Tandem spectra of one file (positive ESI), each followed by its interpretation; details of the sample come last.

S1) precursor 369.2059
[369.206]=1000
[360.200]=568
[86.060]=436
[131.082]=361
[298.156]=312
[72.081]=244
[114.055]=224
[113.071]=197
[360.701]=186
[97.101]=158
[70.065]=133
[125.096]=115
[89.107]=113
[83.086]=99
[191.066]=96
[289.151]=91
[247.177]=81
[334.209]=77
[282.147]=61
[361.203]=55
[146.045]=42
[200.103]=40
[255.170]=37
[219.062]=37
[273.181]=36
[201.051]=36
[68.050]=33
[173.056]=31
Small ions: 131.082 C5H11N2O2+, 125.096 C8H13O+, 114.055 C5H8NO2+, 113.071 C5H9N2O+, 97.101 C7H13+, 89.107 C4H13N2+, 86.060 C4H8NO+, 83.086 C6H11+, 72.081 C4H10N+, 70.065 C4H8N+, 68.050 C4H6N+. No formula scored well. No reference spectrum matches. Observed at 2.3 min.

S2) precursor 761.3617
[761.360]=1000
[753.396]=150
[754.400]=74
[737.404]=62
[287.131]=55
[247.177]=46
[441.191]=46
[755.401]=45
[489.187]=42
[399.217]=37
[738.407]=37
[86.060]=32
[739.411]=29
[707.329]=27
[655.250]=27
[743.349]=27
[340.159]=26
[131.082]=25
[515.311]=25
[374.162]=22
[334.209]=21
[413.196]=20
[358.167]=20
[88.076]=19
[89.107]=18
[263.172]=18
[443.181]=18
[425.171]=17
Precursor loses H2O to 743.349, 3 H2O to 707.329. Small ions: 89.107 C4H13N2+, 88.076 C4H10NO+, 86.060 C4H8NO+. No formula scored well. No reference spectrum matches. Observed at 2.3 min.

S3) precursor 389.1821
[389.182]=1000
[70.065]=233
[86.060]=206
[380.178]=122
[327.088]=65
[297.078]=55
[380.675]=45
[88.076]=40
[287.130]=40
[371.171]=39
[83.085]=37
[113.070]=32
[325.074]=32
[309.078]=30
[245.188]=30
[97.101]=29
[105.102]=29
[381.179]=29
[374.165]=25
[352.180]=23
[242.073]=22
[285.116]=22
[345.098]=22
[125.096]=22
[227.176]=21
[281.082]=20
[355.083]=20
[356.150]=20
Precursor loses H2O to 371.171. Small ions: 125.096 C8H13O+, 113.070 C5H9N2O+, 105.102 C4H13N2O+, 97.101 C7H13+, 88.076 C4H10NO+, 86.060 C4H8NO+, 83.085 C6H11+, 70.065 C4H8N+. No formula scored well. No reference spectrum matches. Observed at 2.4 min.

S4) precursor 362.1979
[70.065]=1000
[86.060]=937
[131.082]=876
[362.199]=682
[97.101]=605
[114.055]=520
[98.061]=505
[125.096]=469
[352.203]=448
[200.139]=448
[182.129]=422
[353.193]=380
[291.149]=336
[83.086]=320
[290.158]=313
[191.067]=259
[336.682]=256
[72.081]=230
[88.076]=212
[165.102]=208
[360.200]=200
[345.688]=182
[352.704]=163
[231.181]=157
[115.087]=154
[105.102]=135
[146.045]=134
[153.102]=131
Small ions: 165.102 C9H13N2O+, 153.102 C8H13N2O+, 125.096 C8H13O+, 115.087 C5H11N2O+, 114.055 C5H8NO2+, 105.102 C4H13N2O+, 98.061 C5H8NO+, 97.101 C7H13+, 88.076 C4H10NO+, 86.060 C4H8NO+, 83.086 C6H11+, 72.081 C4H10N+, 70.065 C4H8N+. No formula scored well. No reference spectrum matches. Observed at 2.4 min.

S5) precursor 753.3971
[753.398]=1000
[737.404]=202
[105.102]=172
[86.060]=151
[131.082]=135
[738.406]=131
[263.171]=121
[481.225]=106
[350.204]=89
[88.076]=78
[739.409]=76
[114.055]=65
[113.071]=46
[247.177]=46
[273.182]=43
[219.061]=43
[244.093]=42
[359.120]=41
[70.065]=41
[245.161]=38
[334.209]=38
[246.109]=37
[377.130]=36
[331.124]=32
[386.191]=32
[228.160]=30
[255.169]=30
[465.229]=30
Small ions: 131.082 C5H11N2O2+, 114.055 C5H8NO2+, 113.071 C5H9N2O+, 105.102 C4H13N2O+, 88.076 C4H10NO+, 86.060 C4H8NO+, 70.065 C4H8N+. No formula scored well. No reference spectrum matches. Observed at 2.5 min.

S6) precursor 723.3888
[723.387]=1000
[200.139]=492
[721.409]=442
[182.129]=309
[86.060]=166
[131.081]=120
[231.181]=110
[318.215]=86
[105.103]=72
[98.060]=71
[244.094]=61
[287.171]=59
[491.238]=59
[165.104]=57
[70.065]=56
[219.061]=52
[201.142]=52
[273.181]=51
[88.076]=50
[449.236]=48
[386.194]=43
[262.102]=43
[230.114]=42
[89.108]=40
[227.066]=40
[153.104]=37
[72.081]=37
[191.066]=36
Small ions: 131.081 C5H11N2O2+, 98.060 C5H8NO+, 89.108 C4H13N2+, 88.076 C4H10NO+, 86.060 C4H8NO+, 72.081 C4H10N+, 70.065 C4H8N+. No formula scored well. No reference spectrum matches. Observed at 2.5 min.

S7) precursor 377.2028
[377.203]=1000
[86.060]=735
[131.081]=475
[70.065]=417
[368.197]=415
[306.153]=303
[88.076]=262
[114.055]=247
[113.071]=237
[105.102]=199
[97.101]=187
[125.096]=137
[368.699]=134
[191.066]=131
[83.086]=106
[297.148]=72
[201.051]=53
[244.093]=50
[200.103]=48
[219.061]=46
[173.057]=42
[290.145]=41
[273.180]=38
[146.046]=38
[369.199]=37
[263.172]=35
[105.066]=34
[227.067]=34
Small ions: 131.081 C5H11N2O2+, 125.096 C8H13O+, 114.055 C5H8NO2+, 113.071 C5H9N2O+, 105.102 C4H13N2O+, 97.101 C7H13+, 88.076 C4H10NO+, 86.060 C4H8NO+, 83.086 C6H11+, 70.065 C4H8N+. Candidate ion formulas, none certain: C15H29N4O7+ (83% of fragment height). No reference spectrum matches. Observed at 2.5 min.

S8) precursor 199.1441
[199.144]=1000 = precursor
[123.092]=146 = C7H11N2+ loss of C3H8O2
[197.129]=117
[163.123]=81 = C10H15N2+ loss of 2 H2O
[157.098]=73 = C7H13N2O2+ loss of C3H6
[140.096]=68
[95.060]=62 = C5H7N2+
[139.087]=59 = C7H11N2O+ loss of C3H8O
[131.081]=55 = C5H11N2O2+ loss of C5H8
[165.139]=48
[137.107]=48 = C8H13N2+ loss of C2H6O2
[127.086]=42 = C6H11N2O+ loss of C4H8O
Likely formula C10H18N2O2 ([M+H]+, ion C10H19N2O2+). Estimated probability 0.86. Observed at 2.5 min.
Possible structures for C10H18N2O2 [M+H]+ (probability): Cc1c(C(C)C)n(O)c(C(C)C)[n+]1[O-] (0.07) | CC1CC(=NO)C(C(C)C)CC1=NO (0.04) | none of these (0.89)

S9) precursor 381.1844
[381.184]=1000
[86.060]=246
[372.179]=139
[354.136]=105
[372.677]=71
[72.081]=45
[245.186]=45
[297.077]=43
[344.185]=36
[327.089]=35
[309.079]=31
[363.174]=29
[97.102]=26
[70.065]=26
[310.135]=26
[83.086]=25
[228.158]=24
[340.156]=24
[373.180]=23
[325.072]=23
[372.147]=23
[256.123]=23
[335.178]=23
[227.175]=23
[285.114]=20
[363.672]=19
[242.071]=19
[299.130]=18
Precursor loses H2O to 363.174. Small ions: 97.102 C7H13+, 86.060 C4H8NO+, 83.086 C6H11+, 72.081 C4H10N+, 70.065 C4H8N+. No formula scored well. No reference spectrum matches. Observed at 2.6 min.

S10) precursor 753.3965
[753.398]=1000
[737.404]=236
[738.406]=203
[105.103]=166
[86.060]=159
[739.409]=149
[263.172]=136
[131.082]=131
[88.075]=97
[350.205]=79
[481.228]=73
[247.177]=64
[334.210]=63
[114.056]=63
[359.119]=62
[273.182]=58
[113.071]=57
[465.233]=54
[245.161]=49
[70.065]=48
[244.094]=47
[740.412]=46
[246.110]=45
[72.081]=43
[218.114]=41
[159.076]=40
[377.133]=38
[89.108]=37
Small ions: 159.076 C6H11N2O3+, 113.071 C5H9N2O+, 105.103 C4H13N2O+, 89.108 C4H13N2+, 88.075 C4H10NO+, 86.060 C4H8NO+, 72.081 C4H10N+, 70.065 C4H8N+. No formula scored well. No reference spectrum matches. Observed at 3.0 min.

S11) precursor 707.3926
[707.391]=1000 = precursor
[184.145]=884 = C9H18N3O+
[167.118]=219 = C9H15N2O+
[86.060]=179 = C4H8NO+
[271.176]=116 = C12H23N4O3+
[131.081]=108 = C5H11N2O2+
[185.147]=101
[72.080]=92 = C4H10N+
[89.108]=62 = C4H13N2+
[304.198]=59 = C12H26N5O4+
[244.093]=57
[114.055]=48 = C5H8NO2+
[166.134]=45 = C9H16N3+
[273.180]=39 = C13H25N2O4+
[402.198]=38
[435.221]=38 = C20H35O10+
[491.236]=38
[113.071]=34
[70.066]=34
[262.103]=33
[191.066]=32
[101.070]=31
[227.067]=29
[168.120]=28
[255.172]=27
[219.063]=27
[228.160]=27
Tentative composition C29H55N8O12+. This scan alone may not settle the call. Estimated probability 0.70. Observed at 3.0 min.

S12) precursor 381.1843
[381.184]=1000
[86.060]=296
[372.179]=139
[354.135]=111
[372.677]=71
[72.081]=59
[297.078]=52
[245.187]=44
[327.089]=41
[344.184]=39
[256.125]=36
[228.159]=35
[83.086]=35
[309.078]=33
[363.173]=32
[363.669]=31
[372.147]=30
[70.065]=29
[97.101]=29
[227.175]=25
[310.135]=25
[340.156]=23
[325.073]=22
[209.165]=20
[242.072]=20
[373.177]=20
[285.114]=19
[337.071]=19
Precursor loses H2O to 363.173. Small ions: 97.101 C7H13+, 86.060 C4H8NO+, 83.086 C6H11+, 72.081 C4H10N+, 70.065 C4H8N+. No formula scored well. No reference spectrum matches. Observed at 3.0 min.

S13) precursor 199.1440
[199.144]=1000 = precursor
[123.091]=118 = C7H11N2+ loss of C3H8O2
[95.060]=59 = C5H7N2+
[157.097]=58 = C7H13N2O2+ loss of C3H6
[140.095]=58
[197.128]=52
[127.087]=45 = C6H11N2O+ loss of C4H8O
[131.082]=41 = C5H11N2O2+ loss of C5H8
[163.122]=40 = C10H15N2+ loss of 2 H2O
[96.081]=35 = C6H10N+
[165.139]=33
[139.087]=32 = C7H11N2O+ loss of C3H8O
[94.065]=24 = C6H8N+
[137.108]=22 = C8H13N2+ loss of C2H6O2
[82.065]=19 = C5H8N+
[109.077]=19 = C6H9N2+ loss of C4H10O2
[122.084]=19 = C7H10N2+•
[69.071]=18 = C5H9+
[125.071]=18 = C6H9N2O+ loss of C4H10O
[124.096]=15
[97.077]=15 = C5H9N2+
[107.060]=15 = C6H7N2+ loss of C4H12O2
[81.045]=14 = C4H5N2+
[80.049]=14 = C5H6N+
[148.098]=14 = C9H12N2+•
Tentative composition C10H19N2O2+. Estimated probability 0.76. Observed at 3.0 min.

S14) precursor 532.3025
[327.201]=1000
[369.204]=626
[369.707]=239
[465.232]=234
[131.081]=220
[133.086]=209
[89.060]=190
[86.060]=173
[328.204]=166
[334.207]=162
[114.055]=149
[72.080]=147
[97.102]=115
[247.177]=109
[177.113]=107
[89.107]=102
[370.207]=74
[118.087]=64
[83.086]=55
Tentative composition C26H47NO8P+. The call may need more than this one scan. Observed at 3.4 min.

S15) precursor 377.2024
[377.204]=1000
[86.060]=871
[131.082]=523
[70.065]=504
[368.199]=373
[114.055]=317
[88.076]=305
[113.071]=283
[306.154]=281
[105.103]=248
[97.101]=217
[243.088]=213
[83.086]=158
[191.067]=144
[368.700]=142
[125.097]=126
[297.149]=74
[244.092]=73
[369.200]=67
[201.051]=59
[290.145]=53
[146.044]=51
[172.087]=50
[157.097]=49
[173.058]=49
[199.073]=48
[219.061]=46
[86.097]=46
Small ions: 157.097 C7H13N2O2+, 125.097 C8H13O+, 114.055 C5H8NO2+, 113.071 C5H9N2O+, 105.103 C4H13N2O+, 97.101 C7H13+, 88.076 C4H10NO+, 86.097 C5H12N+, 86.060 C4H8NO+, 83.086 C6H11+, 70.065 C4H8N+. Candidate ion formulas, none certain: C15H29N4O7+ (81% of fragment height). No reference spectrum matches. Observed at 3.5 min.

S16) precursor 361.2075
[361.208]=1000 = precursor
[98.060]=875 = C5H8NO+
[86.060]=785 = C4H8NO+
[131.081]=736 = C5H11N2O2+
[352.203]=633
[70.065]=556 = C4H8N+
[290.159]=424 = C13H24NO6+ loss of C2H5N3
[97.101]=399 = C7H13+
[114.055]=360 = C5H8NO2+
[72.081]=346 = C4H10N+
[125.096]=306 = C8H13O+
[83.086]=267 = C6H11+
[231.182]=241
[352.705]=238
[191.066]=184 = C6H11N2O5+
[89.107]=151 = C4H13N2+
[281.153]=151
[255.170]=136 = C13H23N2O3+
[318.214]=127
[200.140]=117 = C9H18N3O2+
[113.072]=112
[115.087]=111 = C5H11N2O+
[182.129]=110 = C9H16N3O+
[274.150]=106
[353.195]=104
[273.182]=98 = C13H25N2O4+ loss of C2H4N2O2
[146.045]=96 = C5H8NO4+
[291.152]=95
Tentative composition C15H29N4O6+. The call may need more than this one scan. Estimated probability 0.78. Observed at 3.6 min.
Possible structures for C15H28N4O6 [M+H]+ (probability): Ile-Gln-Thr, CCC(C)C(N)C(=O)NC(CCC(N)=O)C(=O)NC(C(=O)O)C(C)O (0.17) | Leu-Gln-Thr, CC(C)CC(N)C(=O)NC(CCC(N)=O)C(=O)NC(C(=O)O)C(C)O (0.05) | none of these (0.78)

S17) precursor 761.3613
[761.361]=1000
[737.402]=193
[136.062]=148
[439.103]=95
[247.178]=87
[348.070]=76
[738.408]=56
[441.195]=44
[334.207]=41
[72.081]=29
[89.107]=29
Small ions: 89.107 C4H13N2+, 72.081 C4H10N+. No formula scored well. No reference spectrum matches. Observed at 3.6 min.

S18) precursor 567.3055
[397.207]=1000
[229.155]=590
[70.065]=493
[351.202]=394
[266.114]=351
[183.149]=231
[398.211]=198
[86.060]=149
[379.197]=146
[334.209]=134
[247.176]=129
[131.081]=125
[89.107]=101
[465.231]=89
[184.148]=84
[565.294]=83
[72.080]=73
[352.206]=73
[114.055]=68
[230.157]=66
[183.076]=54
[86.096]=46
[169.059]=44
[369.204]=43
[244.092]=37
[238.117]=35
Small ions: 131.081 C5H11N2O2+, 114.055 C5H8NO2+, 89.107 C4H13N2+, 86.060 C4H8NO+, 72.080 C4H10N+, 70.065 C4H8N+. No formula scored well. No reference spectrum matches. Observed at 4.0 min.

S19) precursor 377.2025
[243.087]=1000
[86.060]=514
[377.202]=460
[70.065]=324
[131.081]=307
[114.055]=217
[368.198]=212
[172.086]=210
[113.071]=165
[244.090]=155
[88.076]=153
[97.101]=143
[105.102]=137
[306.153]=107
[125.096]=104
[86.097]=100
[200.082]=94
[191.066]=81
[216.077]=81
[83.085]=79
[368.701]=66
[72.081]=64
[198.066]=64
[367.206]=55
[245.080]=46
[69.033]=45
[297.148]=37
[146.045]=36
Small ions: 172.086 C10H10N3+, 131.081 C5H11N2O2+, 125.096 C8H13O+, 114.055 C5H8NO2+, 113.071 C5H9N2O+, 105.102 C4H13N2O+, 97.101 C7H13+, 88.076 C4H10NO+, 86.097 C5H12N+, 86.060 C4H8NO+, 83.085 C6H11+, 72.081 C4H10N+, 70.065 C4H8N+. No formula scored well. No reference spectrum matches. Observed at 4.0 min.

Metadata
Species: Burkholderia cenocepacia
Instrument: impact II
Genotype: hmgA mutant (pyomelanin-producing)
Medium: M9 minimal medium
Extract: C18 SPE
Strain: K56-2
Method: positive mode, impact II
Project: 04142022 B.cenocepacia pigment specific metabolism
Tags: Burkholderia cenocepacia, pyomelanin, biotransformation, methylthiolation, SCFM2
